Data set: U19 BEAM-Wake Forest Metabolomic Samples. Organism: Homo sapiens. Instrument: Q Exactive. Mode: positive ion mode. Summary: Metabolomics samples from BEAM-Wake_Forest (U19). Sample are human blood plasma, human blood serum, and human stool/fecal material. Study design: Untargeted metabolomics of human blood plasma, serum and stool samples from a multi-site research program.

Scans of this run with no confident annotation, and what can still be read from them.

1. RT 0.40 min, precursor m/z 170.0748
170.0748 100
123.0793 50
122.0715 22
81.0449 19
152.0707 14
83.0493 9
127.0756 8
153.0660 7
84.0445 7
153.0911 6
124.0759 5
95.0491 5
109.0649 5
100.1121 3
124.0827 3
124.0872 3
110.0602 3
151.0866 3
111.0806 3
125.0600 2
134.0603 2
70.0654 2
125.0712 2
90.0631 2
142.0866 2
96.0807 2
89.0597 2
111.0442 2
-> [M+H]+ of C7H11N3S, probably 2-methyl-5-(methylsulfanylmethyl)pyrimidin-4-amine, CSCc1cnc(C)nc1N.
Structure candidates for C7H11N3S [M+H]+, most likely first: 2-methyl-5-(methylsulfanylmethyl)pyrimidin-4-amine, CSCc1cnc(C)nc1N, p=70%; other, p=30%
Peak formulas, by exact mass: 170.0748: precursor; 124.0872: C6H10N3+ loss of CH2S; 123.0793: C6H9N3+•; 122.0715: C6H8N3+ loss of CH4S; 81.0449: C4H5N2+ loss of C3H7NS; 70.0654: C4H8N+ loss of C3H4N2S

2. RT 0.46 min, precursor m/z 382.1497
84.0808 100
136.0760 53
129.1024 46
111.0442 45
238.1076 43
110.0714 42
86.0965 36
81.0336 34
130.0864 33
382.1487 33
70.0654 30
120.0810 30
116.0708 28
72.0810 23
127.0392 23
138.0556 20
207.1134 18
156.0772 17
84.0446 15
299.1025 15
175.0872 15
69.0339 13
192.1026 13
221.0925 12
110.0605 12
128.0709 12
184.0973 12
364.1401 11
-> Tentative composition C18H24NO8+.
Peak formulas, by exact mass: 382.1487: precursor; 364.1401: C18H22NO7+ loss of H2O; 238.1076: C12H16NO4+ loss of C6H8O4; 192.1026: C11H14NO2+ loss of C7H10O6; 184.0973: C9H14NO3+ loss of C9H10O5; 138.0556: C7H8NO2+; 136.0760: C8H10NO+; 130.0864: C6H12NO2+; 128.0709: C6H10NO2+; 127.0392: C6H7O3+; 120.0810: C8H10N+; 116.0708: C5H10NO2+; 111.0442: C6H7O2+; 110.0605: C6H8NO+; 86.0965: C5H12N+; 84.0808: C5H10N+; 84.0446: C4H6NO+; 81.0336: C5H5O+; 72.0810: C4H10N+; 70.0654: C4H8N+; 69.0339: C4H5O+

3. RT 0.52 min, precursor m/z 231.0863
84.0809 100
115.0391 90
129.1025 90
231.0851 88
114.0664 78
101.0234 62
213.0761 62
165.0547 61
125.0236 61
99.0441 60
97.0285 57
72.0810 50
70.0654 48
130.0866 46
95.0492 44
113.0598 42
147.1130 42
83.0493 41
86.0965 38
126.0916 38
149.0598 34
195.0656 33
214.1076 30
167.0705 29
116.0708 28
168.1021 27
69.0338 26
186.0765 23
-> Precursor loses H2O to 213.0761, 2 H2O to 195.0656, CH2O2 + H2O to 167.0705, C5H8O4 to 99.0441. Low-mass fragments fit 168.1021 C9H14NO2+, 167.0705 C9H11O3+, 126.0916 C7H12NO+, 125.0236 C6H5O3+, 115.0391 C5H7O3+, 114.0664 C4H8N3O+, 113.0598 C6H9O2+, 101.0234 C4H5O3+, 99.0441 C5H7O2+, 97.0285 C5H5O2+, 95.0492 C6H7O+, 84.0809 C5H10N+, 83.0493 C5H7O+, 72.0810 C4H10N+, 70.0654 C4H8N+, 69.0338 C4H5O+. Formula: undetermined. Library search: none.

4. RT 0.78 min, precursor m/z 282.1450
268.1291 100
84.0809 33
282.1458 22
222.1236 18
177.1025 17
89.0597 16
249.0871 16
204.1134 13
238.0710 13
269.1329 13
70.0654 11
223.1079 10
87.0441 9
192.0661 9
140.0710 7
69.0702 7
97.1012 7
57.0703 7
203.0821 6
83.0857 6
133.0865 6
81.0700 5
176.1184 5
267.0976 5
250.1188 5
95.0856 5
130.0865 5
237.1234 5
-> Tentative composition C13H20N3O4+.
Structure candidates for C13H19N3O4 [M+H]+, most likely first: COC(=O)c1ccc(NCCCCC(N)C(=O)O)cn1 (in silico), p=17%; other, p=83%
Peak formulas, by exact mass: 282.1458: precursor; 268.1291: C12H18N3O4+ loss of CH2; 250.1188: C12H16N3O3+ loss of CH4O; 237.1234: C12H17N2O3+ loss of CH3NO; 223.1079: C11H15N2O3+ loss of C2H5NO; 222.1236: C11H16N3O2+ loss of C2H4O2; 204.1134: C11H14N3O+ loss of C2H6O3; 203.0821: C11H11N2O2+ loss of C2H9NO2; 192.0661: C10H10NO3+ loss of C3H10N2O; 177.1025: C10H13N2O+ loss of C3H7NO3; 176.1184: C10H14N3+ loss of C3H6O4; 140.0710: C7H10NO2+ loss of C6H10N2O2; 133.0865: C6H13O3+ loss of C7H7N3O; 130.0865: C6H12NO2+ loss of C7H8N2O2; 97.1012: C7H13+ loss of C6H7N3O4; 95.0856: C7H11+ loss of C6H9N3O4; 89.0597: C4H9O2+ loss of C9H11N3O2; 87.0441: C4H7O2+ loss of C9H13N3O2; 84.0809: C5H10N+ loss of C8H10N2O4; 83.0857: C6H11+ loss of C7H9N3O4; 81.0700: C6H9+; 70.0654: C4H8N+; 69.0702: C5H9+; 57.0703: C4H9+

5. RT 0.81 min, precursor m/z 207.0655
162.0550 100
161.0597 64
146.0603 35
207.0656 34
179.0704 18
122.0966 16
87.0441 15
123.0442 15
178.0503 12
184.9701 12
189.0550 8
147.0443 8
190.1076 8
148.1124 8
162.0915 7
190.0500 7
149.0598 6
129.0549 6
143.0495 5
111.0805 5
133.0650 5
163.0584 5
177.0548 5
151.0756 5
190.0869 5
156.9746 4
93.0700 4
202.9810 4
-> Likely calcium adduct ion: CaC5H15N2O4+.

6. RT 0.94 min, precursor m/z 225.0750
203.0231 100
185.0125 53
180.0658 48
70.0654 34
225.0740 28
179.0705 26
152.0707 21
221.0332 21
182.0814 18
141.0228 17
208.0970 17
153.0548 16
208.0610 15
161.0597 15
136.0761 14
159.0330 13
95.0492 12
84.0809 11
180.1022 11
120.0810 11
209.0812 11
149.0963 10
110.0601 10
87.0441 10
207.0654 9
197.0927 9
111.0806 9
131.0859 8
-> Precursor loses CH2O2 to 179.0705, CH2O2 + H2O to 161.0597. Low-mass fragments fit 153.0548 C8H9O3+, 152.0707 C8H10NO2+, 149.0963 C10H13O+, 120.0810 C8H10N+, 111.0806 C7H11O+, 95.0492 C6H7O+, 87.0441 C4H7O2+, 70.0654 C4H8N+. Formula: undetermined. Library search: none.

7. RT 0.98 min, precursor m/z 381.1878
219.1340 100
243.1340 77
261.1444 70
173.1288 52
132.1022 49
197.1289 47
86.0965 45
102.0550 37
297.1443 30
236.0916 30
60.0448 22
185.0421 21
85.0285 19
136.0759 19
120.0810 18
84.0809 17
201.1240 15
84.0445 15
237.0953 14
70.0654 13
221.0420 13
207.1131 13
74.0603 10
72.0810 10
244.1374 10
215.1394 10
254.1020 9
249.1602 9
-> Ion C15H29N2O9+, likely [M+H]+ of C15H28N2O9; structure open.
Peak formulas, by exact mass: 297.1443: C14H21N2O5+ loss of CH8O4; 261.1444: C11H21N2O5+ loss of C4H8O4; 254.1020: C12H16NO5+ loss of C3H13NO4; 249.1602: C14H21N2O2+ loss of CH8O7; 243.1340: C11H19N2O4+ loss of C4H10O5; 236.0916: C12H14NO4+ loss of C3H15NO5; 219.1340: C9H19N2O4+ loss of C6H10O5; 215.1394: C10H19N2O3+ loss of C5H10O6; 207.1131: C11H15N2O2+ loss of C4H14O7; 201.1240: C9H17N2O3+ loss of C6H12O6; 197.1289: C10H17N2O2+ loss of C5H12O7; 173.1288: C8H17N2O2+; 136.0759: C8H10NO+; 132.1022: C6H14NO2+; 120.0810: C8H10N+; 102.0550: C4H8NO2+; 86.0965: C5H12N+; 85.0285: C4H5O2+; 84.0809: C5H10N+; 84.0445: C4H6NO+; 74.0603: C3H8NO+; 72.0810: C4H10N+; 70.0654: C4H8N+; 60.0448: C2H6NO+

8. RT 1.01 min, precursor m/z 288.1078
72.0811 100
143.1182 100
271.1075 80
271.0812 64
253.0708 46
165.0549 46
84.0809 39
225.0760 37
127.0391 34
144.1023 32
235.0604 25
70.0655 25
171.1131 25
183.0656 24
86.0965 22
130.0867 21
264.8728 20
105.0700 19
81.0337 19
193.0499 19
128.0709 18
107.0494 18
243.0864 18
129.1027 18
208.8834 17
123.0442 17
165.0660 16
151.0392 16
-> Tentative composition C12H18NO7+.
Peak formulas, by exact mass: 271.0812: C12H15O7+ loss of NH3; 253.0708: C12H13O6+ loss of H2O + NH3; 243.0864: C11H15O6+ loss of CH3NO; 235.0604: C12H11O5+ loss of 2 H2O + NH3; 225.0760: C11H13O5+ loss of CH5NO2; 193.0499: C10H9O4+ loss of C2H9NO3; 183.0656: C9H11O4+ loss of C3H7NO3; 165.0549: C9H9O3+ loss of C3H9NO4; 151.0392: C8H7O3+ loss of C4H11NO4; 127.0391: C6H7O3+ loss of C6H11NO4; 123.0442: C7H7O2+ loss of C5H11NO5; 107.0494: C7H7O+ loss of C5H11NO6; 105.0700: C8H9+ loss of C4H9NO7; 81.0337: C5H5O+

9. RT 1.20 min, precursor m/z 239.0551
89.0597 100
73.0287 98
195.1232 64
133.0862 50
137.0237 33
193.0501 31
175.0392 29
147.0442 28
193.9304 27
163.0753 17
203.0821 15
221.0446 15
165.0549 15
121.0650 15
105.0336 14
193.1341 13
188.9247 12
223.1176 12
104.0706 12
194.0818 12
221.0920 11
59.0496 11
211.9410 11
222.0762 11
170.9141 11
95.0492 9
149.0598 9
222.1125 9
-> Composition C11H11O6+; not identified further.

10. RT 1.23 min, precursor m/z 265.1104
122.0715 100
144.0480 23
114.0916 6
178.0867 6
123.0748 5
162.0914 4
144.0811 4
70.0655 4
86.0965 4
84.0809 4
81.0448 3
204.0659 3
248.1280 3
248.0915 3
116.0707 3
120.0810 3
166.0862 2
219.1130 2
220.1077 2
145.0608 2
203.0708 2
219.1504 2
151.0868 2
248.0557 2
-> Low-mass fragments fit 122.0715 C6H8N3+. Formula: undetermined. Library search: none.

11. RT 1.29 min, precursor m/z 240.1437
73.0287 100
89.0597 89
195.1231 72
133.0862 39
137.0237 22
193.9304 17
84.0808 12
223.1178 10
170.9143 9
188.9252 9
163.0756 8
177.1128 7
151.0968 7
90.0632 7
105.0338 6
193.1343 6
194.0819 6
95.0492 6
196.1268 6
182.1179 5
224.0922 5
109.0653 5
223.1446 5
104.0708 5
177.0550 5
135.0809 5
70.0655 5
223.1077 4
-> [M+NH4]+ of C9H18O6, probably 2-[2-[2-(2-hydroxyethoxy)ethoxy]ethoxy]ethyl formate, O=COCCOCCOCCOCCO. Class: Carboxylic acids and derivatives.
Structure candidates for C9H18O6 [M+NH4]+, most likely first: 2-[2-[2-(2-hydroxyethoxy)ethoxy]ethoxy]ethyl formate, O=COCCOCCOCCOCCO, p=71%; other, p=29%
Peak formulas, by exact mass: 223.1178: C9H19O6+ loss of NH3; 195.1231: C8H19O5+ loss of CH3NO; 177.1128: C8H17O4+ (*CCOCCOCCOCCO); 151.0968: C6H15O4+ loss of C3H7NO2; 133.0862: C6H13O3+ (*CCOCCOCCO); 109.0653: C7H9O+ loss of C2H13NO5; 105.0338: C7H5O+ loss of C2H17NO5; 95.0492: C6H7O+ loss of C3H15NO5; 89.0597: C4H9O2+ (*CCOCCO); 73.0287: C3H5O2+ loss of C6H17NO4

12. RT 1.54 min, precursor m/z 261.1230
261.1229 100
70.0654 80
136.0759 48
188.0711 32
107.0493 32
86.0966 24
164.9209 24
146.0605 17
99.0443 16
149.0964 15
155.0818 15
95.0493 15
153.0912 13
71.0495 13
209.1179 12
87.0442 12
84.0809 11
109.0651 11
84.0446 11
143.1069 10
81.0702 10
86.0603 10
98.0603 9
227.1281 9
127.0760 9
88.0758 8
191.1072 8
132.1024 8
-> [M+H]+ of C14H16N2O3; a weak lead is cyclo(tyrosyl-prolyl), O=C1NC(Cc2ccc(O)cc2)C(=O)N2CCCC12 or something close to it.
Structure candidates for C14H16N2O3 [M+H]+, most likely first: cyclo(tyrosyl-prolyl), O=C1NC(Cc2ccc(O)cc2)C(=O)N2CCCC12, p=58%; other, p=42%
Peak formulas, by exact mass: 261.1229: precursor; 191.1072: C12H15O2+ loss of C2H2N2O; 188.0711: C11H10NO2+ loss of C3H7NO; 155.0818: C7H11N2O2+ loss of C7H6O; 153.0912: C9H13O2+ loss of C5H4N2O; 149.0964: C10H13O+ loss of C4H4N2O2; 146.0605: C9H8NO+ loss of C5H9NO2; 136.0759: C8H10NO+ loss of C6H7NO2; 127.0760: C7H11O2+ loss of C7H6N2O; 109.0651: C7H9O+ loss of C7H8N2O2; 107.0493: C7H7O+ loss of C7H10N2O2; 99.0443: C5H7O2+ loss of C9H10N2O; 98.0603: C5H8NO+ loss of C9H9NO2; 95.0493: C6H7O+ loss of C8H10N2O2; 88.0758: C4H10NO+ loss of C10H7NO2; 87.0442: C4H7O2+ loss of C10H10N2O; 86.0966: C5H12N+ loss of C9H5NO3; 86.0603: C4H8NO+ loss of C10H9NO2; 84.0809: C5H10N+ loss of C9H7NO3; 84.0446: C4H6NO+ loss of C10H11NO2; 81.0702: C6H9+ loss of C8H8N2O3; 71.0495: C4H7O+ loss of C10H10N2O2; 70.0654: C4H8N+ loss of C10H9NO3

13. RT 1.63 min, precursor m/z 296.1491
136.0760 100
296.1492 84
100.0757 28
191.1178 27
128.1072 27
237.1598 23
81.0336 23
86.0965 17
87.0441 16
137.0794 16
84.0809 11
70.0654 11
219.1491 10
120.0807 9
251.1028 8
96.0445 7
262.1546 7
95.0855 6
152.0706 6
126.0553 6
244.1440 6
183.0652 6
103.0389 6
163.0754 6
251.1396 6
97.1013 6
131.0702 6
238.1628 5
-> Ion C15H22NO5+, likely [M+H]+ of C15H21NO5; structure open.
Peak formulas, by exact mass: 296.1492: precursor; 183.0652: C9H11O4+ loss of C6H11NO; 163.0754: C10H11O2+ loss of C5H11NO3; 152.0706: C8H10NO2+ loss of C7H12O3; 136.0760: C8H10NO+ loss of C7H12O4; 131.0702: C6H11O3+ loss of C9H11NO2; 128.1072: C7H14NO+ loss of C8H8O4; 126.0553: C6H8NO2+ loss of C9H14O3; 120.0807: C8H10N+ loss of C7H12O5; 103.0389: C4H7O3+ loss of C11H15NO2; 100.0757: C5H10NO+ loss of C10H12O4; 97.1013: C7H13+ loss of C8H9NO5; 96.0445: C5H6NO+; 95.0855: C7H11+; 87.0441: C4H7O2+; 86.0965: C5H12N+; 84.0809: C5H10N+; 81.0336: C5H5O+; 70.0654: C4H8N+

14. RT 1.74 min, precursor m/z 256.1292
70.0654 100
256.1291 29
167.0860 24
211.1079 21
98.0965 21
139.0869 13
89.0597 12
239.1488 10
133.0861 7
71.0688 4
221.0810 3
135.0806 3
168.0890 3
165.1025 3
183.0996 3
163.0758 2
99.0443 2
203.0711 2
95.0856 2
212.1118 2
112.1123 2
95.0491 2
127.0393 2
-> Tentative composition C11H18N3O4+.
Peak formulas, by exact mass: 256.1291: precursor; 211.1079: C10H15N2O3+ loss of CH3NO; 139.0869: C7H11N2O+ loss of C4H7NO3; 133.0861: C6H13O3+ loss of C5H5N3O; 98.0965: C6H12N+ loss of C5H6N2O4; 89.0597: C4H9O2+ loss of C7H9N3O2; 70.0654: C4H8N+ loss of C7H10N2O4

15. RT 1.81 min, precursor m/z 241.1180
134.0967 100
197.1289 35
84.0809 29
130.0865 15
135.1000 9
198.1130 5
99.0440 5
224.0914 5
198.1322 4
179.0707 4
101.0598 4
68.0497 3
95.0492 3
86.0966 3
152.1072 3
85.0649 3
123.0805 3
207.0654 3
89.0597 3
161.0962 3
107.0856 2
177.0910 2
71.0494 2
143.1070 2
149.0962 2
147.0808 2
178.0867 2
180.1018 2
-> Ion C11H17N2O4+, likely [M+H]+ of C11H16N2O4; structure open. Class: Carboxylic acids and derivatives.
Structure candidates for C11H16N2O4 [M+H]+, most likely first: NC(CCCCn1cccc1C(=O)O)C(=O)O (in silico), p=12%; other, p=88%
Peak formulas, by exact mass: 224.0914: C11H14NO4+ loss of NH3; 198.1130: C10H16NO3+ loss of HNCO; 197.1289: C10H17N2O2+ loss of CO2; 179.0707: C10H11O3+ loss of CH6N2O; 134.0967: C9H12N+ loss of C2H5NO4; 130.0865: C6H12NO2+ loss of C5H5NO2; 99.0440: C5H7O2+ loss of C6H10N2O2; 84.0809: C5H10N+ loss of C6H7NO4

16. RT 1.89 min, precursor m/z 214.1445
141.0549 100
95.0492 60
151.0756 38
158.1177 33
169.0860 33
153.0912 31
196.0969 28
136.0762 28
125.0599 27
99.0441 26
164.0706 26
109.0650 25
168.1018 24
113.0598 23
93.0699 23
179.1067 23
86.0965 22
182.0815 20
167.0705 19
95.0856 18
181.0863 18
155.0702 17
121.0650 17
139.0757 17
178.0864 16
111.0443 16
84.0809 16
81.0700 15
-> Tentative composition C11H20NO3+.
Peak formulas, by exact mass: 179.1067: C11H15O2+ loss of H2O + NH3; 169.0860: C9H13O3+ loss of C2H7N; 168.1018: C9H14NO2+ loss of C2H6O; 158.1177: C8H16NO2+ loss of C3H4O; 155.0702: C8H11O3+ loss of C3H9N; 153.0912: C9H13O2+ loss of C2H7NO; 151.0756: C9H11O2+ loss of C2H9NO; 141.0549: C7H9O3+ loss of C4H11N; 139.0757: C8H11O2+ loss of C3H9NO; 125.0599: C7H9O2+ loss of C4H11NO; 121.0650: C8H9O+ loss of C3H11NO2; 113.0598: C6H9O2+ loss of C5H11NO; 111.0443: C6H7O2+ loss of C5H13NO; 109.0650: C7H9O+ loss of C4H11NO2; 99.0441: C5H7O2+ loss of C6H13NO; 95.0856: C7H11+ loss of C4H9NO3; 95.0492: C6H7O+ loss of C5H13NO2; 93.0699: C7H9+ loss of C4H11NO3; 81.0700: C6H9+ loss of C5H11NO3

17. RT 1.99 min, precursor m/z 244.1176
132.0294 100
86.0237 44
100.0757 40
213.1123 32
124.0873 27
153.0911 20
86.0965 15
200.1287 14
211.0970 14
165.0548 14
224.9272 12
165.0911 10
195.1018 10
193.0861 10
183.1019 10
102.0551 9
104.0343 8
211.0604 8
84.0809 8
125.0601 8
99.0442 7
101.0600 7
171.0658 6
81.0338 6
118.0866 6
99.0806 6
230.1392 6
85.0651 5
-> Tentative composition C11H18NO5+.
Peak formulas, by exact mass: 200.1287: C10H18NO3+ loss of CO2; 183.1019: C10H15O3+ loss of CH3NO2; 171.0658: C8H11O4+ loss of C3H7NO; 165.0911: C10H13O2+ loss of CH5NO3; 165.0548: C9H9O3+ loss of C2H9NO2; 153.0911: C9H13O2+ loss of C2H5NO3; 132.0294: C4H6NO4+ loss of C7H12O; 125.0601: C7H9O2+ loss of C4H9NO3; 118.0866: C5H12NO2+ loss of C6H6O3; 104.0343: C3H6NO3+ loss of C8H12O2; 102.0551: C4H8NO2+ loss of C7H10O3; 101.0600: C5H9O2+ loss of C6H9NO3; 100.0757: C5H10NO+ loss of C6H8O4; 99.0806: C6H11O+ loss of C5H7NO4; 99.0442: C5H7O2+ loss of C6H11NO3; 86.0965: C5H12N+ loss of C6H6O5; 86.0237: C3H4NO2+ loss of C8H14O3; 85.0651: C5H9O+ loss of C6H9NO4; 84.0809: C5H10N+ loss of C6H8O5; 81.0338: C5H5O+ loss of C6H13NO4

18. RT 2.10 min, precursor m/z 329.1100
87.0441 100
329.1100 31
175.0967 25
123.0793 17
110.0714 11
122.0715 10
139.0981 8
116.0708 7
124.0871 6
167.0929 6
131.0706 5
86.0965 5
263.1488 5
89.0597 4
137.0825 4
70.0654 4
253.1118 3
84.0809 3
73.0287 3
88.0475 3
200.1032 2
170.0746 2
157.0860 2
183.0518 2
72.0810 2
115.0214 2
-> Low-mass fragments fit 167.0929 C7H11N4O+, 139.0981 C6H11N4+, 131.0706 C6H11O3+, 124.0871 C6H10N3+, 122.0715 C6H8N3+, 116.0708 C5H10NO2+, 110.0714 C5H8N3+, 87.0441 C4H7O2+, 86.0965 C5H12N+. Ranked ion formulas (unconfirmed): C12H17N4O7+ 0.09. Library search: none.

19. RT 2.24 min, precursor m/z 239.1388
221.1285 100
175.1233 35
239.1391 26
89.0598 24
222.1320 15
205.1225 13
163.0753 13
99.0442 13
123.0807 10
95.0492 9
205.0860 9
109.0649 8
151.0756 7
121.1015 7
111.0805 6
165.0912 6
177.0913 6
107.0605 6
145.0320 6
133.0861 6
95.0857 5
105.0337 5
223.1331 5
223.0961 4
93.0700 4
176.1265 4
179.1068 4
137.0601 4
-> Composition C12H19N2O3+; not identified further. This scan alone may not settle the call.
Peak formulas, by exact mass: 239.1391: precursor; 221.1285: C12H17N2O2+ loss of H2O; 179.1068: C11H15O2+ loss of CH4N2O; 177.0913: C11H13O2+ loss of CH6N2O; 175.1233: C11H15N2+ loss of CH2O2 + H2O; 165.0912: C10H13O2+ loss of C2H6N2O; 163.0753: C10H11O2+ loss of C2H8N2O; 151.0756: C9H11O2+ loss of C3H8N2O; 137.0601: C8H9O2+ loss of C4H10N2O; 123.0807: C8H11O+ loss of C4H8N2O2; 121.1015: C9H13+ loss of C3H6N2O3; 111.0805: C7H11O+ loss of C5H8N2O2; 109.0649: C7H9O+ loss of C5H10N2O2; 107.0605: C6H7N2+ loss of C6H12O3; 105.0337: C7H5O+ loss of C5H14N2O2; 99.0442: C5H7O2+ loss of C7H12N2O; 95.0857: C7H11+ loss of C5H8N2O3; 95.0492: C6H7O+ loss of C6H12N2O2; 93.0700: C7H9+ loss of C5H10N2O3
